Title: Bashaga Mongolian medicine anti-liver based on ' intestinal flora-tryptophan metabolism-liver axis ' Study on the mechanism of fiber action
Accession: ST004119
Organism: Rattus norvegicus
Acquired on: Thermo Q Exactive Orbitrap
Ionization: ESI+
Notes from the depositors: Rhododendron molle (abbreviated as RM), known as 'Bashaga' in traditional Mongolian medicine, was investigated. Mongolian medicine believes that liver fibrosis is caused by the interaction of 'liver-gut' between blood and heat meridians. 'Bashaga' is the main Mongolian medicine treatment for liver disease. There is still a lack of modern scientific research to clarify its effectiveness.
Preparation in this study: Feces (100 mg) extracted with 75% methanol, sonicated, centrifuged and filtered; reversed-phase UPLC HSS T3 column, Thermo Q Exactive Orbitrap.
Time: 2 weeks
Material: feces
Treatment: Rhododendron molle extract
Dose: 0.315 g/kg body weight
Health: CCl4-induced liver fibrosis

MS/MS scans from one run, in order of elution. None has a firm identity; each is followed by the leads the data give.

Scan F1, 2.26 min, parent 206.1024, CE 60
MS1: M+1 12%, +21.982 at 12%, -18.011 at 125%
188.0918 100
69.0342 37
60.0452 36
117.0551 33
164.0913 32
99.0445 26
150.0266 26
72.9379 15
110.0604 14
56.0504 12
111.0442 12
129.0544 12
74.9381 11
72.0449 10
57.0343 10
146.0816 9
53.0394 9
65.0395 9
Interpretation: Ion C8H16NO5+, likely [M+H]+ of C8H15NO5; structure open. Confidence 0.81.
Assigned peaks: 188.0918: C8H14NO4+ (H2O lost); 146.0816: C6H12NO3+ (C2H4O2 lost); 129.0544: C6H9O3+ (C2H7NO2 lost); 117.0551: C5H9O3+ (C3H7NO2 lost); 111.0442: C6H7O2+ (C2H9NO3 lost); 110.0604: C6H8NO+ (C2H8O4 lost); 99.0445: C5H7O2+; 72.0449: C3H6NO+; 69.0342: C4H5O+; 65.0395: C5H5+; 60.0452: C2H6NO+; 57.0343: C3H5O+; 56.0504: C3H6N+; 53.0394: C4H5+
Structure candidates for C8H15NO5 [M+H]+, most likely first: 0.15 1-Deoxy-N-acetylglucosamine, CC(=O)NC1COC(CO)C(O)C1O; 0.14 CC(=O)NCC1OC(CO)C(O)C1O; 0.71 none of these

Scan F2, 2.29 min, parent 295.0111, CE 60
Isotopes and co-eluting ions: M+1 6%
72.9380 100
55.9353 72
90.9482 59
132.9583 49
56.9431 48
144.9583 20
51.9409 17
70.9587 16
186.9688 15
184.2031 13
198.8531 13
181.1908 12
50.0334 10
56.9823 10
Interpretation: Reads as inorganic or metal-containing ion. Confidence 0.80.

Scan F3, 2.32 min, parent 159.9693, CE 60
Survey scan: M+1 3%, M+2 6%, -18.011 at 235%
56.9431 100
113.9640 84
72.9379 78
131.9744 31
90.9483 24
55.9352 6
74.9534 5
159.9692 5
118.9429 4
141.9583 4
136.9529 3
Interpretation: Reads as inorganic or metal-containing ion. Confidence 0.80.

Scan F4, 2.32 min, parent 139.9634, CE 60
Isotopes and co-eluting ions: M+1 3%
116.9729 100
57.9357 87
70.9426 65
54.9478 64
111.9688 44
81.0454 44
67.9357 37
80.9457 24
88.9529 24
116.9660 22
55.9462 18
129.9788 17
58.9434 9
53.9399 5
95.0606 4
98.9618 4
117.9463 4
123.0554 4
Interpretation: Reads as inorganic or metal-containing ion. Confidence 0.80.

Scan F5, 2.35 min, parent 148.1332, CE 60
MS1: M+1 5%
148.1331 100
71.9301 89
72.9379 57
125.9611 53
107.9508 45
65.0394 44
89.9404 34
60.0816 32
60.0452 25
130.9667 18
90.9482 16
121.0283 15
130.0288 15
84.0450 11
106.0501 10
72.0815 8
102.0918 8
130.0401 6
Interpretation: Ion formula C7H18NO2+; adduct and structure open. This scan alone may not settle the call. Much of the strong signal is not assigned to this ion.

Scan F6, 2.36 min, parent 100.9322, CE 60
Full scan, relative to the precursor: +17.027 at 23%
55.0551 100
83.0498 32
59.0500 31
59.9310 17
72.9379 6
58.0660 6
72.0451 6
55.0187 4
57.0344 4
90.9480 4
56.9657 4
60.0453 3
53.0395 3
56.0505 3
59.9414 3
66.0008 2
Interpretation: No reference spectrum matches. No formula scored well.

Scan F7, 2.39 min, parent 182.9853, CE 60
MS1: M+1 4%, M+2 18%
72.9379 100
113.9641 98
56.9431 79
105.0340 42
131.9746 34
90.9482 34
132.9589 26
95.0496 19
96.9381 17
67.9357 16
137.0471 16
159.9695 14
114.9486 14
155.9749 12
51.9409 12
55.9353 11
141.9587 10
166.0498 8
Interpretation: Reads as inorganic or metal-containing ion. Confidence 0.80.

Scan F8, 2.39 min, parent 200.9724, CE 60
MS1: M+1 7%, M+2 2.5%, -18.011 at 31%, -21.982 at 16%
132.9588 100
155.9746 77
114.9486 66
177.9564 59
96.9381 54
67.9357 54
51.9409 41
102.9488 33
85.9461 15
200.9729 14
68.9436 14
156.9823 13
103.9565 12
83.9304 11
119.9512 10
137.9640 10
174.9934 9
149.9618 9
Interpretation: Reads as inorganic or metal-containing ion. Confidence 0.80.

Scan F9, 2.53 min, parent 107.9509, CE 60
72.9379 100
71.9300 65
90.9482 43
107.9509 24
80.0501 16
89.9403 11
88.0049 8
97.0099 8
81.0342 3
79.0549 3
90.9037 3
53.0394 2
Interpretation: Reads as inorganic or metal-containing ion. Confidence 0.80.

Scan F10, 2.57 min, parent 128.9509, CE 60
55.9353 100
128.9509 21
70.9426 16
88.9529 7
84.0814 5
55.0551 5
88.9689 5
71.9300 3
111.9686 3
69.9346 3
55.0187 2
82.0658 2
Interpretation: Reads as inorganic or metal-containing ion. Confidence 0.80.

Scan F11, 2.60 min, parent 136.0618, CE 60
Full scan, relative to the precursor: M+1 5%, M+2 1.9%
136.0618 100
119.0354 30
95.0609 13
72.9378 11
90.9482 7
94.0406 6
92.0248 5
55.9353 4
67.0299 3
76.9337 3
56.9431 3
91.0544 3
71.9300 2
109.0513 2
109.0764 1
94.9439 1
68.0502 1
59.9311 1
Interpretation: Ion formula C5H6N5+; adduct and structure open. This scan alone may not settle the call. Confidence 0.96.
Assigned peaks: 136.0618: precursor; 119.0354: C5H3N4+ (NH3 lost); 109.0513: C4H5N4+ (HCN lost); 94.0406: C4H4N3+ (CH2N2 lost); 92.0248: C4H2N3+ (CH4N2 lost); 67.0299: C3H3N2+ (C2H3N3 lost)

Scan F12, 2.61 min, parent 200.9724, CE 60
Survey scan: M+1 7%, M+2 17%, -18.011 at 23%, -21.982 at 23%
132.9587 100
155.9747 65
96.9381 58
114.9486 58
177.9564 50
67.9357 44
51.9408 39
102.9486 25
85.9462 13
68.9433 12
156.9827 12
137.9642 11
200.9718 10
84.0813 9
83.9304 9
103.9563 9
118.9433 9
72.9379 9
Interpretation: Reads as inorganic or metal-containing ion. Confidence 0.80.

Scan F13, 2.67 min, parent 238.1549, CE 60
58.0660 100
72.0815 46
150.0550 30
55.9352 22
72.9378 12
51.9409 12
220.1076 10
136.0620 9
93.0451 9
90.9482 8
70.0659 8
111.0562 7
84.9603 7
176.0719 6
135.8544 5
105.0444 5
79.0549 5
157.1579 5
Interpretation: Ion C12H20N3O2+, likely [M+H]+ of C12H19N3O2; structure open. Likely class: Benzene and substituted derivatives. This scan alone may not settle the call. Confidence 0.92.
Assigned peaks: 150.0550: C8H8NO2+ (C4H12N2 lost); 111.0562: C5H7N2O+; 105.0444: C6H5N2+; 93.0451: C5H5N2+; 79.0549: C6H7+; 72.0815: C4H10N+; 70.0659: C4H8N+; 58.0660: C3H8N+

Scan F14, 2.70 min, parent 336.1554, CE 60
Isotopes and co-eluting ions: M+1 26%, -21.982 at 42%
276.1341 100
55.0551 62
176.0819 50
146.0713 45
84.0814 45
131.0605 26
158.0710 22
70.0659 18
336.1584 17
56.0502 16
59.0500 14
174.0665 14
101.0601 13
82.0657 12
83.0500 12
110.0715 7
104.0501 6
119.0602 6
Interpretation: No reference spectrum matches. No formula scored well. Fragments with one fitting formula: 174.0665 C9H8N3O+, 131.0605 C8H7N2+, 110.0715 C5H8N3+, 104.0501 C7H6N+, 101.0601 C5H9O2+, 84.0814 C5H10N+, 82.0657 C5H8N+, 70.0659 C4H8N+. Possible markers: 84.0814 (lysine or pipecolate immonium), 70.0659 (proline immonium).

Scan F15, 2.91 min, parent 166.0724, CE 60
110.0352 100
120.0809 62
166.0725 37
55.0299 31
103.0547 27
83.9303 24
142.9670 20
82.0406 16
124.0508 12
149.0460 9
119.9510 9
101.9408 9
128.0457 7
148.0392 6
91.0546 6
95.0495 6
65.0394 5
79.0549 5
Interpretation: Ion C6H8N5O+, likely [M+H]+ of C6H7N5O; structure open. Confidence 0.71. The spectrum may be mixed.
Assigned peaks: 166.0725: precursor; 149.0460: C6H5N4O+ (NH3 lost); 124.0508: C5H6N3O+ (CH2N2 lost); 110.0352: C4H4N3O+ (C2H4N2 lost); 82.0406: C3H4N3+ (C3H4N2O lost); 55.0299: C2H3N2+
